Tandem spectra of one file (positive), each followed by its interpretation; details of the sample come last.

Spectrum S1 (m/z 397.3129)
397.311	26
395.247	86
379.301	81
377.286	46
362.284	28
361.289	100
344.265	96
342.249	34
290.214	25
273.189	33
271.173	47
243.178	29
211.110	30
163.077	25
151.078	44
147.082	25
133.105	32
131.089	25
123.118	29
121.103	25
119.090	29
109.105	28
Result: Best ion formula, uncertain: C27H41O2+. tR 243 s.

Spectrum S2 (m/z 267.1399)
209.081	8
205.052	8
173.097	8 C12H13O+ (loss of C6H6O)
159.083	30
147.082	37 C10H11O+ (loss of C8H8O)
146.063	17
145.102	8 C11H13+ (loss of C7H6O2)
145.066	13 C10H9O+ (loss of C8H10O)
133.066	50 C9H9O+ (loss of C9H10O)
131.087	10 C10H11+ (loss of C8H8O2)
131.050	8 C9H7O+ (loss of C9H12O)
123.084	24
121.104	13 C9H13+ (loss of C9H6O2)
121.066	21 C8H9O+ (loss of C10H10O)
119.088	14 C9H11+ (loss of C9H8O2)
109.066	9 C7H9O+ (loss of C11H10O)
108.053	9
107.088	10 C8H11+ (loss of C10H8O2)
107.051	100 C7H7O+ (loss of C11H12O)
105.074	8
103.055	9 C8H7+ (loss of C10H12O2)
91.057	10
Result: C18H19O2+; most likely C18H18O2 as [M+H]+. No structure assigned. Estimated probability 0.72. tR 246 s.
Possible structures for C18H18O2 [M+H]+ (probability): 4b,5,6,10b,11,12-hexahydrochrysene-2,8-diol, Oc1ccc2c(c1)CCC1c3ccc(O)cc3CCC21 7%; Oc1ccc2c(c1)CCC1(C2)Cc2ccc(O)cc2C1 5%; Oc1ccc2c(c1)CC1(CC2)Cc2ccc(O)cc2C1 4%; not listed 84%

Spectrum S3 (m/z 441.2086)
265.159	11
248.133	2
178.061	14
177.057	100 C10H9O3+
149.063	4
146.034	3
145.031	40 C9H5O2+
117.036	6 C8H5O+
Result: [M+H]+ of C24H28N2O6; a weak lead is Diferuloyl putrescine, COc1cc(C=CC(=O)NCCCCNC(=O)C=Cc2ccc(O)c(OC)c2)ccc1O or something close to it. A better scan would help confirm this. Estimated probability 0.54. tR 249 s.
Possible structures for C24H28N2O6 [M+H]+ (probability): Diferuloyl putrescine, COc1cc(C=CC(=O)NCCCCNC(=O)C=Cc2ccc(O)c(OC)c2)ccc1O 42%; not listed 58%

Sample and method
Source: Mus musculus
Instrument: maXis
Preparation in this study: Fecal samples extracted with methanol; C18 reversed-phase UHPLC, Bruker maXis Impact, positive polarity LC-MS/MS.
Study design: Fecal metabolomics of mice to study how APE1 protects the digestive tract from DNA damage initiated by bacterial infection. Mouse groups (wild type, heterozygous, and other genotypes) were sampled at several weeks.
Extract: methanol
Method: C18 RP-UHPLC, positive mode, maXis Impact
Material: feces
Study: SEED Mouse Fecal
MassIVE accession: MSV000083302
